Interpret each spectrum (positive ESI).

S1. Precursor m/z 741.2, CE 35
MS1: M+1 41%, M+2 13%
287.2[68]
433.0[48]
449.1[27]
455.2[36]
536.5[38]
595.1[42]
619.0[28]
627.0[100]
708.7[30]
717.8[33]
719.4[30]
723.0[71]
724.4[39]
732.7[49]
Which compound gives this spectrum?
Tentative composition C33H41O19+. Observed at 2441 s.

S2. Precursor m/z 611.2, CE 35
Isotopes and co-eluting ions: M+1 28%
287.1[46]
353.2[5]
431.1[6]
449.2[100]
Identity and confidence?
Tentative composition C27H31O16+. A better scan would help confirm this. Confidence 0.76. Observed at 2484 s.

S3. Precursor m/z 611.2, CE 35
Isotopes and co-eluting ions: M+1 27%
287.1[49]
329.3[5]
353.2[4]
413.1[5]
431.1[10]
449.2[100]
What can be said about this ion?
Tentative composition C27H31O16+. A better scan would help confirm this. Observed at 2486 s.

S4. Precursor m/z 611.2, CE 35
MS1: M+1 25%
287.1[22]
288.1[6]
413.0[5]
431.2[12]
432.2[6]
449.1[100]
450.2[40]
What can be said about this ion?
Tentative composition C27H31O16+. A better scan would help confirm this. Observed at 2490 s.

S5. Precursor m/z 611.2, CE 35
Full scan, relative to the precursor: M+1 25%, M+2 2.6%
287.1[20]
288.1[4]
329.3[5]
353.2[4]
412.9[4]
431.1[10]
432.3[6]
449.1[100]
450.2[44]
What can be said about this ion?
Tentative composition C27H31O16+. A better scan would help confirm this. Confidence 0.76. Observed at 2492 s.

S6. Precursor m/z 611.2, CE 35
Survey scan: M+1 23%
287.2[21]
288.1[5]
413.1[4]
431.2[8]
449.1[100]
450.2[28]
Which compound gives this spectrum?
Tentative composition C27H31O16+. Confidence 0.68. Observed at 2493 s.

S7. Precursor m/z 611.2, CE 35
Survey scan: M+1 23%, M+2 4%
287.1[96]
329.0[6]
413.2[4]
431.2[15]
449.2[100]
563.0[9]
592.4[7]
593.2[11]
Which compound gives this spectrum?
Tentative composition C27H31O16+. Confidence 0.54. Observed at 2508 s.

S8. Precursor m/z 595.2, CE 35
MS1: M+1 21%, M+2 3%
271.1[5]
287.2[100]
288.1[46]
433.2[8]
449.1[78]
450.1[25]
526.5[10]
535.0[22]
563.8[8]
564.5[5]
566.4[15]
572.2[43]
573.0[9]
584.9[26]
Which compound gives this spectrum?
Tentative composition C27H31O15+. Observed at 2582 s.

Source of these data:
Listed for the study as a whole: food metagenome, blank sample
Mass spectrometer: LTQ-FT (Thermo Fisher Scientific)
Sample: organism: food metagenome; food: Tofu
Dataset: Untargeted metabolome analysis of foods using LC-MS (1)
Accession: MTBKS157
